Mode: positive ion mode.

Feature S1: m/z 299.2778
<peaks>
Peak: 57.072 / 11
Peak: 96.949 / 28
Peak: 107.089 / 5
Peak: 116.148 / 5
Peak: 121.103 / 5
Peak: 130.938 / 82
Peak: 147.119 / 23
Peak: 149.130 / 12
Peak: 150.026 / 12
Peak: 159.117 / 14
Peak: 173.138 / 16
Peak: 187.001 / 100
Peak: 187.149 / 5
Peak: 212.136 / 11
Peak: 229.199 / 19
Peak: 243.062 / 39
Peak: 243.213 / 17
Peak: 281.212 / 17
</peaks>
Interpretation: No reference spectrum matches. No confident formula. Losses from the precursor: C4H8 to 243.213. RT 10.7 min.

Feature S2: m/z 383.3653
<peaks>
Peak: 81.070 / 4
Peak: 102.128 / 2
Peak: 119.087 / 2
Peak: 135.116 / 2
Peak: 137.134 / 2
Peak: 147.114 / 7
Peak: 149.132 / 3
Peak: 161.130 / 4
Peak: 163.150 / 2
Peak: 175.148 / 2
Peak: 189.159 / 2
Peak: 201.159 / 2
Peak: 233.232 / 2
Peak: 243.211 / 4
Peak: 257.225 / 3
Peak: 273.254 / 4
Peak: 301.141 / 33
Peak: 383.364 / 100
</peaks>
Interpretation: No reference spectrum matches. No confident formula. Low-mass fragments fit 149.132 C11H17+, 135.116 C10H15+, 102.128 C6H16N+, 81.070 C6H9+. RT 10.9 min.

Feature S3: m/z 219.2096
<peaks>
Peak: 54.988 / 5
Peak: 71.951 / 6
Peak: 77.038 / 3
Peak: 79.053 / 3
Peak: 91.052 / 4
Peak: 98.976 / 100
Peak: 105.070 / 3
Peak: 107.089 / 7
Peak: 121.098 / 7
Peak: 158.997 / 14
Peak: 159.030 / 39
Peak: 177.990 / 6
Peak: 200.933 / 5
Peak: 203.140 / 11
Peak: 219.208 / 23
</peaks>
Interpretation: Best ion formula, uncertain: C16H27+. This scan alone may not settle the call. Some main peaks are unassigned, so the spectrum may be mixed. RT 10.9 min.

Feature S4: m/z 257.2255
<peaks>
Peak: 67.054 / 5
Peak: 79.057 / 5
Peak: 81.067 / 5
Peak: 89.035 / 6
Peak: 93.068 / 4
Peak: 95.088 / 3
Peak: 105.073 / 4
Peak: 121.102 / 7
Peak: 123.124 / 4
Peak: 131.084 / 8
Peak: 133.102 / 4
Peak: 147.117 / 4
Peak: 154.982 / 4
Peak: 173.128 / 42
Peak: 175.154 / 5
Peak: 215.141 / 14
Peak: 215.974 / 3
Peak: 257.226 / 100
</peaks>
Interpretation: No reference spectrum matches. No confident formula. Low-mass fragments fit 147.117 C11H15+, 67.054 C5H7+. RT 10.9 min.

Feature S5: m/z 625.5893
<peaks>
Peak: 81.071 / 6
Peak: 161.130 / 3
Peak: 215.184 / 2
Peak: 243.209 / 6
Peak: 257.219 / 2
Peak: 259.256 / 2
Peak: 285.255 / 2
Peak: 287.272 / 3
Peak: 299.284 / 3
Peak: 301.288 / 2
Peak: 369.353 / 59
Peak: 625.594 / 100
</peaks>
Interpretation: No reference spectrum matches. Formula candidates: C43H77O2+ (score 0.35, explains 58%). Low-mass fragments fit 81.071 C6H9+. RT 10.9 min.

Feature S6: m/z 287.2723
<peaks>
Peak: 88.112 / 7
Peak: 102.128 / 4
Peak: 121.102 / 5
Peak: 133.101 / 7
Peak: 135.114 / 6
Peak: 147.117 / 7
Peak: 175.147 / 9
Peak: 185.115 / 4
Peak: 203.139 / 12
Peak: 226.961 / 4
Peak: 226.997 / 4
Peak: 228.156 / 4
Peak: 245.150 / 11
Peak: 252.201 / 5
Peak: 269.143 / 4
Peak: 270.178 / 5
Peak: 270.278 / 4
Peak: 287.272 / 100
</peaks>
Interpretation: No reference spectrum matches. No confident formula. Low-mass fragments fit 147.117 C11H15+, 133.101 C10H13+, 121.102 C9H13+. RT 11.0 min.

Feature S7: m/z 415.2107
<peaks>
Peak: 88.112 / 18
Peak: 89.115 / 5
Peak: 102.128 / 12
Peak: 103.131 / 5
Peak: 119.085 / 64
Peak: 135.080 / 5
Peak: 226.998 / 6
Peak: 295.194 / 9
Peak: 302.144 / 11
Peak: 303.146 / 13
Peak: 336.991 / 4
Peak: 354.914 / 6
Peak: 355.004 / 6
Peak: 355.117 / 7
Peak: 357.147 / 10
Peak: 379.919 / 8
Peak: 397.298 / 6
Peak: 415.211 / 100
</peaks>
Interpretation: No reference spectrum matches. No confident formula. Low-mass fragments fit 119.085 C9H11+, 102.128 C6H16N+, 88.112 C5H14N+. RT 12.0 min.

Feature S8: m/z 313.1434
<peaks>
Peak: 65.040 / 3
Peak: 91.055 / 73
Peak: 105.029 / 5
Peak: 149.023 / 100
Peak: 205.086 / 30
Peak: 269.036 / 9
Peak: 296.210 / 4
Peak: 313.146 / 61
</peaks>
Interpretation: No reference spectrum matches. Formula candidates: C19H21O4+ (score 0.95, explains 52%). The first would be C19H20O4 as [M+H]+. If C19H21O4+: peaks explained: 205.086 C12H13O3+, 149.023 C8H5O3+, 91.055 C7H7+. RT 12.1 min.

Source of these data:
Run type: pooled QC
Method: QTOF positive mode
Data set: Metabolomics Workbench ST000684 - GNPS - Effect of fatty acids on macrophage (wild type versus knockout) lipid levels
